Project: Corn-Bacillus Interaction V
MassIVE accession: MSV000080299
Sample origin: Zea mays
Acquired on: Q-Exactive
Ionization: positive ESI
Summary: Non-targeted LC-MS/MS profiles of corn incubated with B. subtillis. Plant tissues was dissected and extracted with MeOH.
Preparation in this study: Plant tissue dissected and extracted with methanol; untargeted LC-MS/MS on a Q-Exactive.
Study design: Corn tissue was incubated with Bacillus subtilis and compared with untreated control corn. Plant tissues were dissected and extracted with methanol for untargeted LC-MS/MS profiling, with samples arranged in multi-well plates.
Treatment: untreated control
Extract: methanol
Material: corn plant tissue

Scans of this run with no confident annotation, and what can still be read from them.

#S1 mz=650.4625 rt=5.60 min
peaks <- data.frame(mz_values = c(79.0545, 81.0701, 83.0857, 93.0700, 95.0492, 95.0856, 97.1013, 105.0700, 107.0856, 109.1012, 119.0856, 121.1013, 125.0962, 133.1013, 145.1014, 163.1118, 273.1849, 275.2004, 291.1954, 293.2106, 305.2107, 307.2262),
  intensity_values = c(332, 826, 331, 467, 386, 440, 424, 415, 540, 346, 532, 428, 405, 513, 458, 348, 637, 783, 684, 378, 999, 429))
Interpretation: Best ion formula, uncertain: C37H64NO8+. This scan alone may not settle the call.
Fragment ions: 79.0545: C6H7+ | 81.0701: C6H9+ | 83.0857: C6H11+ | 93.0700: C7H9+ | 95.0492: C6H7O+ | 95.0856: C7H11+ | 97.1013: C7H13+ | 105.0700: C8H9+ | 107.0856: C8H11+ | 109.1012: C8H13+ | 119.0856: C9H11+ | 121.1013: C9H13+ | 125.0962: C8H13O+ | 133.1013: C10H13+ | 145.1014: C11H13+ | 163.1118: C11H15O+ | 273.1849: C18H25O2+ | 275.2004: C18H27O2+ | 291.1954: C18H27O3+ | 293.2106: C18H29O3+ | 305.2107: C19H29O3+ | 307.2262: C19H31O3+

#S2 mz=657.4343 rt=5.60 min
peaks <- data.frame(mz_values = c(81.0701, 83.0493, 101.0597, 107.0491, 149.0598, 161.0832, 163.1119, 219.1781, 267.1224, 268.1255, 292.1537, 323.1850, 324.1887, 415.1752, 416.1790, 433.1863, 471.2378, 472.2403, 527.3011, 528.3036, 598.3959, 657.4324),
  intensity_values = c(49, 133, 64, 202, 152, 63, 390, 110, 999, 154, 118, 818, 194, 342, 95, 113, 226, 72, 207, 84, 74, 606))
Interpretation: [M+H]+ of C39H60O8; best candidate, uncertain: CC(C)(C)c1cc(CCC(=O)OCC(CO)(CO)COC(=O)CCc2cc(C(C)(C)C)c(O)c(C(C)(C)C)c2)cc(C(C)(C)C)c1O.
Fragment ions: 81.0701: C6H9+ | 83.0493: C5H7O+ | 101.0597: C5H9O2+ | 107.0491: C7H7O+ | 149.0598: C9H9O2+ | 163.1119: C11H15O+ | 267.1224: C14H19O5+ | 323.1850: C18H27O5+ | 415.1752: C23H27O7+ | 433.1863: C23H29O8+ | 471.2378: C27H35O7+ (loss of C12H26O) | 527.3011: C31H43O7+ (loss of C8H18O) | 657.4324: C39H61O8+ (precursor)
Structure candidates for C39H60O8 [M+H]+, most likely first: CC(C)(C)c1cc(CCC(=O)OCC(CO)(CO)COC(=O)CCc2cc(C(C)(C)C)c(O)c(C(C)(C)C)c2)cc(C(C)(C)C)c1O 63% | CC(C)(C)c1cc(CCC(=O)OCC(C)(COC(=O)CCc2cc(C(C)(C)C)c(O)c(C(C)(C)C)c2)C(O)O)cc(C(C)(C)C)c1O 7% | none of these 30%

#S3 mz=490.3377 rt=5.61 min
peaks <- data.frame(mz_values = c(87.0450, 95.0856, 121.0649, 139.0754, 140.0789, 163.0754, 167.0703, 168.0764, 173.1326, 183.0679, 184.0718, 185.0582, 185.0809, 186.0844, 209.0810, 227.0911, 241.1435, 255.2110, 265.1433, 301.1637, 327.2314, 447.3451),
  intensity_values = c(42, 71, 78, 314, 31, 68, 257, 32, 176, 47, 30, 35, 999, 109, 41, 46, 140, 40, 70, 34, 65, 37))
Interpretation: Ion C25H48NO8+, likely [M+NH4]+ of C25H44O8; structure open.
Fragment ions: 87.0450: C4H7O2+ | 95.0856: C7H11+ | 121.0649: C8H9O+ | 139.0754: C8H11O2+ | 163.0754: C10H11O2+ | 167.0703: C9H11O3+ | 173.1326: C13H17+ | 185.0809: C9H13O4+ | 209.0810: C11H13O4+ | 227.0911: C11H15O5+ | 241.1435: C13H21O4+ | 265.1433: C15H21O4+ | 327.2314: C22H31O2+ (loss of C3H17NO6)

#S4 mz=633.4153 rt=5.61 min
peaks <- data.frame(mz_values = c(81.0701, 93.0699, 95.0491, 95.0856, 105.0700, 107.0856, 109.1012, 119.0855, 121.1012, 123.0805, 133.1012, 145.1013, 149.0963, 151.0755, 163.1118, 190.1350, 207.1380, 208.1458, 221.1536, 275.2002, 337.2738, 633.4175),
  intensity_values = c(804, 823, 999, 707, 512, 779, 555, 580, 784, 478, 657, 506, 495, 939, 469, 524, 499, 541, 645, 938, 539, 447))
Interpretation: Best ion formula, uncertain: C31H62NaO11+. This ion alone may not settle the call.
Fragment ions: 81.0701: C6H9+ | 93.0699: C7H9+ | 95.0491: C6H7O+ | 95.0856: C7H11+ | 105.0700: C8H9+ | 107.0856: C8H11+ | 109.1012: C8H13+ | 119.0855: C9H11+ | 121.1012: C9H13+ | 123.0805: C8H11O+ | 133.1012: C10H13+ | 145.1013: C11H13+ | 149.0963: C10H13O+ | 151.0755: C9H11O2+ | 163.1118: C11H15O+ | 190.1350: C13H18O+• | 207.1380: C13H19O2+ | 208.1458: C13H20O2+• | 221.1536: C14H21O2+ | 275.2002: C18H27O2+ | 337.2738: C21H37O3+ | 633.4175: C31H62NaO11+ (precursor)

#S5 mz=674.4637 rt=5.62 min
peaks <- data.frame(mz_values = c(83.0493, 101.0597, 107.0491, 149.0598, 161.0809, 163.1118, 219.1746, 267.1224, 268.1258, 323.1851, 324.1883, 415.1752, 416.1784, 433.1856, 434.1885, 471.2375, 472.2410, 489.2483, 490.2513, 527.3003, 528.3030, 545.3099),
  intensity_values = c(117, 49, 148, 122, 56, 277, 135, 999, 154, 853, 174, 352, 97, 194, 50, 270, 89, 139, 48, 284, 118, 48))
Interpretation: Likely CC(C)(C)c1cc(CCC(=O)OCC(CO)(CO)COC(=O)CCc2cc(C(C)(C)C)c(O)c(C(C)(C)C)c2)cc(C(C)(C)C)c1O (C39H60O8, [M+NH4]+).
Fragment ions: 83.0493: C5H7O+ | 101.0597: C5H9O2+ | 107.0491: C7H7O+ hydroxybenzyl | 149.0598: C9H9O2+ | 161.0809: C7H13O4+ | 163.1118: C11H15O+ | 219.1746: C15H23O+ (piece *Cc1cc(C(C)(C)C)c(O)c(C(C)(C)C)c1) | 267.1224: C14H19O5+ | 323.1851: C18H27O5+ | 433.1856: C23H29O8+ | 489.2483: C27H37O8+ (loss of C12H27N) | 545.3099: C31H45O8+ (loss of C8H19N)
Structure candidates for C39H60O8 [M+NH4]+, most likely first: CC(C)(C)c1cc(CCC(=O)OCC(CO)(CO)COC(=O)CCc2cc(C(C)(C)C)c(O)c(C(C)(C)C)c2)cc(C(C)(C)C)c1O 76% | none of these 24%

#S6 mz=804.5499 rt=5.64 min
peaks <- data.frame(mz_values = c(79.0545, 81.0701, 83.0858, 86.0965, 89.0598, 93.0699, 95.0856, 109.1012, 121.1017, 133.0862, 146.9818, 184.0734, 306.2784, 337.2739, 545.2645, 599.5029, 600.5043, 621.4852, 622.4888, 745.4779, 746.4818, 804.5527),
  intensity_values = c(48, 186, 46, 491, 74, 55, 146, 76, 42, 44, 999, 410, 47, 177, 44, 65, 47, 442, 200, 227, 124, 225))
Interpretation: Best ion formula, uncertain: C44H80NNaO8P+. Class: Glycerophospholipids.
Fragment ions: 79.0545: C6H7+ | 81.0701: C6H9+ | 83.0858: C6H11+ | 86.0965: C5H12N+ | 93.0699: C7H9+ | 95.0856: C7H11+ | 109.1012: C8H13+ | 121.1017: C9H13+ | 146.9818: C2H5NaO4P+ | 337.2739: C21H37O3+ | 745.4779: C41H71NaO8P+ (loss of C3H9N) | 746.4818: C41H72NaO8P+• | 804.5527: C44H80NNaO8P+ (precursor)

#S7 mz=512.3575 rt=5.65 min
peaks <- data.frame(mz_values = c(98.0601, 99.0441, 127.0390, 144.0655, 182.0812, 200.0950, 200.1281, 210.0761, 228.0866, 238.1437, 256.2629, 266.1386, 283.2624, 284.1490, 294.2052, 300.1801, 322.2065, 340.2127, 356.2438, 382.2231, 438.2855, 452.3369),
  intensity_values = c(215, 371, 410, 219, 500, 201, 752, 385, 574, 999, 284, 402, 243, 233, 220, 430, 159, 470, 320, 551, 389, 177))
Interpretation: Best ion formula, uncertain: C28H50NO7+.
Fragment ions: 98.0601: C5H8NO+ | 99.0441: C5H7O2+ | 127.0390: C6H7O3+ | 144.0655: C6H10NO3+ | 182.0812: C9H12NO3+ | 200.1281: C10H18NO3+ | 210.0761: C10H12NO4+ | 228.0866: C10H14NO5+ | 238.1437: C13H20NO3+ | 256.2629: C16H34NO+ | 266.1386: C14H20NO4+ | 283.2624: C18H35O2+ | 284.1490: C14H22NO5+ | 294.2052: C17H28NO3+ | 300.1801: C15H26NO5+ | 340.2127: C18H30NO5+ (loss of C10H20O2) | 356.2438: C19H34NO5+ (loss of C9H16O2) | 382.2231: C20H32NO6+ (loss of C8H18O) | 438.2855: C24H40NO6+ (loss of C4H10O) | 452.3369: C26H46NO5+ (loss of C2H4O2)

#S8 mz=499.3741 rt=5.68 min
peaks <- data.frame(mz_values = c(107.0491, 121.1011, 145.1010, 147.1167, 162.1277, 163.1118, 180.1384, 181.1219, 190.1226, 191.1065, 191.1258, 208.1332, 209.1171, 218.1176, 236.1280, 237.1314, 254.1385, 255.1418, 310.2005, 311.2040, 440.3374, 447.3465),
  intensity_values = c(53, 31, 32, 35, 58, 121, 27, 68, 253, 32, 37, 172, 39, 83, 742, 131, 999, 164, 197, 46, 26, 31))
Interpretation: Best ion formula, uncertain: C27H51N2O6+.
Fragment ions: 107.0491: C7H7O+ | 162.1277: C11H16N+ | 163.1118: C11H15O+ | 181.1219: C11H17O2+ | 190.1226: C12H16NO+ | 208.1332: C12H18NO2+ | 218.1176: C13H16NO2+ | 236.1280: C13H18NO3+ | 254.1385: C13H20NO4+ | 310.2005: C17H28NO4+ (loss of C10H23NO2)

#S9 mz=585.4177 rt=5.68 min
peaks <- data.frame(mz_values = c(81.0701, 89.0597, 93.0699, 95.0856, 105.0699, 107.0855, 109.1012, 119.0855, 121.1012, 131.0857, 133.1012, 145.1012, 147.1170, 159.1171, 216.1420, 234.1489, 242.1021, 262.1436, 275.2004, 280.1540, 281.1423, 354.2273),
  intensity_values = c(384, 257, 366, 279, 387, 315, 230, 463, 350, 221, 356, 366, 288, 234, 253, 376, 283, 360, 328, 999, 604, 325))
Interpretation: Small ions: 159.1171 C12H15+, 147.1170 C11H15+, 145.1012 C11H13+, 133.1012 C10H13+, 131.0857 C10H11+, 121.1012 C9H13+, 119.0855 C9H11+, 109.1012 C8H13+, 107.0855 C8H11+, 105.0699 C8H9+, 95.0856 C7H11+, 93.0699 C7H9+, 89.0597 C4H9O2+, 81.0701 C6H9+.

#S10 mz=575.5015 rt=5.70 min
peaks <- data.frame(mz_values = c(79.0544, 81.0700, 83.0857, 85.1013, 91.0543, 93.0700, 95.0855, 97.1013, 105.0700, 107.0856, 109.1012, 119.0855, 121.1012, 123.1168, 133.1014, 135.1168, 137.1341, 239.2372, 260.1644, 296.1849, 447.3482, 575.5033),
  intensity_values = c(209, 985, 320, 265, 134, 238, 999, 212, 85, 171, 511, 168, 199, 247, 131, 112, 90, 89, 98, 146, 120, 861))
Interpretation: Best ion formula, uncertain: C37H67O4+. This spectrum alone may not be enough to confirm it.
Fragment ions: 79.0544: C6H7+ | 81.0700: C6H9+ | 83.0857: C6H11+ | 85.1013: C6H13+ | 91.0543: C7H7+ | 93.0700: C7H9+ | 95.0855: C7H11+ | 97.1013: C7H13+ | 105.0700: C8H9+ | 107.0856: C8H11+ | 109.1012: C8H13+ | 119.0855: C9H11+ | 121.1012: C9H13+ | 123.1168: C9H15+ | 133.1014: C10H13+ | 135.1168: C10H15+ | 239.2372: C16H31O+ | 447.3482: C28H47O4+ (loss of C9H20) | 575.5033: C37H67O4+ (precursor)

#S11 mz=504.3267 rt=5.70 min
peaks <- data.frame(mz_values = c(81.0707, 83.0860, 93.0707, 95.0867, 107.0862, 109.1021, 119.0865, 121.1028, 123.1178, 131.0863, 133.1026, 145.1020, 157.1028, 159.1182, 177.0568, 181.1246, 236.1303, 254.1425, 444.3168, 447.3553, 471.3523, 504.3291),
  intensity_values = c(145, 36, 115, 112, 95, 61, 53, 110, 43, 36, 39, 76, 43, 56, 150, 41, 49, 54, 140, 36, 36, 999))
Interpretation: Best ion formula, uncertain: C27H47NNaO6+. This scan alone may not settle the call.
Fragment ions: 81.0707: C6H9+ | 83.0860: C6H11+ | 93.0707: C7H9+ | 107.0862: C8H11+ | 109.1021: C8H13+ | 119.0865: C9H11+ | 123.1178: C9H15+ | 131.0863: C10H11+ | 145.1020: C11H13+ | 177.0568: C13H7N+• | 504.3291: C27H47NNaO6+ (precursor)

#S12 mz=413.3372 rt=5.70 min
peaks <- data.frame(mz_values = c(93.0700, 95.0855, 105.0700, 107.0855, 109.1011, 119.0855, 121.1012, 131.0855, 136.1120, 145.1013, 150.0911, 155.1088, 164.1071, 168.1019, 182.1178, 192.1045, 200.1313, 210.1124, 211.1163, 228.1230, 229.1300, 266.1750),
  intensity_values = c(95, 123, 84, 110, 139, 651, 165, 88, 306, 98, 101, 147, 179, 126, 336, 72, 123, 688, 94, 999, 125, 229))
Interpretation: Best ion formula, uncertain: C23H45N2O4+.
Fragment ions: 93.0700: C7H9+ | 95.0855: C7H11+ | 105.0700: C8H9+ | 107.0855: C8H11+ | 109.1011: C8H13+ | 119.0855: C9H11+ | 121.1012: C9H13+ | 131.0855: C10H11+ | 136.1120: C9H14N+ | 145.1013: C11H13+ | 150.0911: C9H12NO+ | 164.1071: C10H14NO+ | 168.1019: C9H14NO2+ | 182.1178: C10H16NO2+ | 200.1313: C13H16N2+• | 210.1124: C11H16NO3+ | 228.1230: C11H18NO4+ (loss of C12H27N)

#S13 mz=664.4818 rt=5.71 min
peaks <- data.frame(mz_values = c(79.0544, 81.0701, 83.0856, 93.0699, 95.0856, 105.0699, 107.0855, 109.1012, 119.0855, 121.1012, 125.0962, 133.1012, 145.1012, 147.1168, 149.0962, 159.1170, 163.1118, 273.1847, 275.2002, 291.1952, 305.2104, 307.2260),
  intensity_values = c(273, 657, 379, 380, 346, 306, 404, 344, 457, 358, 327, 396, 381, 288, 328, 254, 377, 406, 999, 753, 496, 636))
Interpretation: Small ions: 159.1170 C12H15+, 147.1168 C11H15+, 145.1012 C11H13+, 133.1012 C10H13+, 121.1012 C9H13+, 119.0855 C9H11+, 109.1012 C8H13+, 107.0855 C8H11+, 105.0699 C8H9+, 95.0856 C7H11+, 93.0699 C7H9+, 83.0856 C6H11+, 81.0701 C6H9+, 79.0544 C6H7+. Ranked ion formulas (unconfirmed): C38H66NO8+ (score 0.20, explains 100%); C35H70NO8S+ (score 0.14, explains 100%).

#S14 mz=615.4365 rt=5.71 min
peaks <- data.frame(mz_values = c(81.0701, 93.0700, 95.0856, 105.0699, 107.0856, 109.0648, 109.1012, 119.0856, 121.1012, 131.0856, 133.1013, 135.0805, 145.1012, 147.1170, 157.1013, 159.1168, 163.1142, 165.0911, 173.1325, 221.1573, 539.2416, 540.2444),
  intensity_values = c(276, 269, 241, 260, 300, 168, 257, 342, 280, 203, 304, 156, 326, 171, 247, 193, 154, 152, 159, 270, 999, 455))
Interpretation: Small ions: 173.1325 C13H17+, 159.1168 C12H15+, 157.1013 C12H13+, 147.1170 C11H15+, 145.1012 C11H13+, 133.1013 C10H13+, 131.0856 C10H11+, 121.1012 C9H13+, 119.0856 C9H11+, 109.1012 C8H13+, 107.0856 C8H11+, 105.0699 C8H9+, 95.0856 C7H11+, 93.0700 C7H9+, 81.0701 C6H9+.

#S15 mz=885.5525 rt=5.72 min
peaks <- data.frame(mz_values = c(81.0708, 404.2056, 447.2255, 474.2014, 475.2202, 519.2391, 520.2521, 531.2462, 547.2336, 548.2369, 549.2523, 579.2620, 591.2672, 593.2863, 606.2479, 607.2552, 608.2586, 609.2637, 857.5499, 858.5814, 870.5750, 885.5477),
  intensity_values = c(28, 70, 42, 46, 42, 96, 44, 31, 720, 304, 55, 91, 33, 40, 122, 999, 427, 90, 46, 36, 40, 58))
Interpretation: Ion C55H73N4O6+, likely [M+H]+ of C55H72N4O6; structure open. Class: Tetrapyrroles and derivatives.
Fragment ions: 474.2014: C27H28N3O5+ | 475.2202: C28H31N2O5+ | 519.2391: C32H31N4O3+ | 547.2336: C33H31N4O4+ | 549.2523: C33H33N4O4+ | 579.2620: C34H35N4O5+ | 606.2479: C35H34N4O6+• | 607.2552: C35H35N4O6+ | 885.5477: C55H73N4O6+ (precursor)
Structure candidates for C55H72N4O6 [M+H]+, most likely first: C=CC1=C(C)C2=NC1=CC1=NC(=C(CC)C1=CO)C=c1[nH]c3c(c1C)C(=O)C(C(=O)OC)C=3C1=NC(=C2)C(C)C1CCC(=O)OCC=C(C)CCCC(C)CCCC(C)CCCC(C)C 30% | C=CC1=C(C)C2=NC1=CC1=NC(=CC3=NC4=C(C5=NC(=C2)C(C)C5CCC(=O)OCC=C(C)CCCC(C)CCCC(C)CCCC(C)C)C(O)(C(=O)OC)C(=O)C4=C3C)C(CC)=C1C 7% | C=CC1=C2C=C3N=C(C=c4[nH]c5c(c4C)C(=O)C(C(=O)OC)C=5C4=NC(=CC(=N2)C1=CO)C(C)C4CCC(=O)OCC=C(C)CCCC(C)CCCC(C)CCCC(C)C)C(CC)=C3C 4% | none of these 59%
